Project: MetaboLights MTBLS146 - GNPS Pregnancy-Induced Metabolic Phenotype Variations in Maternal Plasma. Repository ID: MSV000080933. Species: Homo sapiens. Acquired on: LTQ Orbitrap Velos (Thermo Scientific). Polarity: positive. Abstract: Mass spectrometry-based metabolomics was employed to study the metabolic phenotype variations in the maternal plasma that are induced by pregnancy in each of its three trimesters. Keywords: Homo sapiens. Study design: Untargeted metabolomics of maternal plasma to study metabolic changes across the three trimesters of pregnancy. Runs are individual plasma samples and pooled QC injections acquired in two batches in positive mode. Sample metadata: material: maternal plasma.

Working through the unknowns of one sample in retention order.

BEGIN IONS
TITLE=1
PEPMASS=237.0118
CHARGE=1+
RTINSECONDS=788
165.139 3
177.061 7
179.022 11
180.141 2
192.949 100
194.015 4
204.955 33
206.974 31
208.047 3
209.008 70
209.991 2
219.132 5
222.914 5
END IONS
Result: Reads as inorganic or metal-containing ion. (p = 0.80)

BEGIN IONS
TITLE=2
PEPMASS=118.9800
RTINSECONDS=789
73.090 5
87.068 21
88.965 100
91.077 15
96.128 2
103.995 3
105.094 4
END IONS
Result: Reads as inorganic or metal-containing ion. This scan alone may not settle the call. (p = 0.78)

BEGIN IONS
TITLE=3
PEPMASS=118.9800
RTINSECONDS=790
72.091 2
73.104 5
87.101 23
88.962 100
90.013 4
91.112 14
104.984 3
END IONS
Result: Reads as inorganic or metal-containing ion. This scan alone may not settle the call. (p = 0.78)

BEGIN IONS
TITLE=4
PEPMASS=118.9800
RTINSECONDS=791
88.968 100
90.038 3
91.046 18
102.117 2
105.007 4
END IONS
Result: Reads as inorganic or metal-containing ion. This scan alone may not settle the call. (p = 0.78)

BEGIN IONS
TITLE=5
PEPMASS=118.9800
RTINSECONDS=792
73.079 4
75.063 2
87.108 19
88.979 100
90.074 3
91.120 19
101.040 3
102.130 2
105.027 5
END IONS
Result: Reads as inorganic or metal-containing ion. This scan alone may not settle the call. (p = 0.78)

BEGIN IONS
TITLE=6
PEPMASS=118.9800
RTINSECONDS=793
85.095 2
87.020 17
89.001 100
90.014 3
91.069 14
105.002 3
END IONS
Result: Reads as inorganic or metal-containing ion. This scan alone may not settle the call. (p = 0.78)

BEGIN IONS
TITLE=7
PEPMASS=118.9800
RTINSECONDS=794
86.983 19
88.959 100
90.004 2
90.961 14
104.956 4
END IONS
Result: Reads as inorganic or metal-containing ion. (p = 0.65)

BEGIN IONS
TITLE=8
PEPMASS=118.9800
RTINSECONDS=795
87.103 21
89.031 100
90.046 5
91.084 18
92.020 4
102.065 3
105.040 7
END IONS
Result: Reads as inorganic or metal-containing ion. This scan alone may not settle the call. (p = 0.78)

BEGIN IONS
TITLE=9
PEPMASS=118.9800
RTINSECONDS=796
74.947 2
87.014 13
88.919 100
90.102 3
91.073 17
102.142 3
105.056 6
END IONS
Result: Reads as inorganic or metal-containing ion. This scan alone may not settle the call. (p = 0.78)

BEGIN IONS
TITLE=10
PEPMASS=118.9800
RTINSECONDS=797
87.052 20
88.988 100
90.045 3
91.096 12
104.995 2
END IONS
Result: Reads as inorganic or metal-containing ion. This scan alone may not settle the call. (p = 0.78)

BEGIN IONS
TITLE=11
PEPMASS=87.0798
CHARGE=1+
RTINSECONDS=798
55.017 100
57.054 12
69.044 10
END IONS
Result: Best ion formula, uncertain: C5H11O+. This scan alone may not settle the call. Much of the strong signal is not assigned to this ion.

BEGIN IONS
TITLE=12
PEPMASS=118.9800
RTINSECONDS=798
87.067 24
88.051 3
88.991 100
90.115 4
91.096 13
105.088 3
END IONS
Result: Reads as inorganic or metal-containing ion. This scan alone may not settle the call. (p = 0.78)

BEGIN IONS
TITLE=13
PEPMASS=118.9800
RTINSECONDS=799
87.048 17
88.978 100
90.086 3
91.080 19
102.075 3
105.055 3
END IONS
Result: Reads as inorganic or metal-containing ion. This scan alone may not settle the call. (p = 0.78)

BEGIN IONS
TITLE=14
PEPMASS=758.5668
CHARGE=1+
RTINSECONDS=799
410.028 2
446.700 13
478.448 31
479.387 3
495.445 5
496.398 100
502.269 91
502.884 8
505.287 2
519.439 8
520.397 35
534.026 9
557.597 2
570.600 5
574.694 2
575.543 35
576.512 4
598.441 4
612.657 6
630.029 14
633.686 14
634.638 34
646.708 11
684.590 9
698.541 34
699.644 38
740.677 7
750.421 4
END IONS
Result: Probably PC 34:2, C42H80NO8P, as [M+H]+. This scan alone may not settle the call. (p = 0.87).
Peaks:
m/z 598.441 C30H65NO8P+
m/z 575.543 C38H71O3+
m/z 570.600 C40H76N+
m/z 519.439 C33H59O4+
m/z 496.398 C29H54NO5+
m/z 495.445 C31H59O4+

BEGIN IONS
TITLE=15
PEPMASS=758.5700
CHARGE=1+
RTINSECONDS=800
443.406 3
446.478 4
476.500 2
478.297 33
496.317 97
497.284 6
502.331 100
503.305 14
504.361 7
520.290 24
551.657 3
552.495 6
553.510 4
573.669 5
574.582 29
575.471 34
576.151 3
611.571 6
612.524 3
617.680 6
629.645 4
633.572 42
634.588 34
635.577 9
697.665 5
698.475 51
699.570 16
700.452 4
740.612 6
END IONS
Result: The ion is C42H81NO8P+. This scan alone may not settle the call. (p = 0.94).
Peaks:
m/z 575.471 C36H63O5+
m/z 502.331 C26H49NO6P+
m/z 478.297 C23H45NO7P+
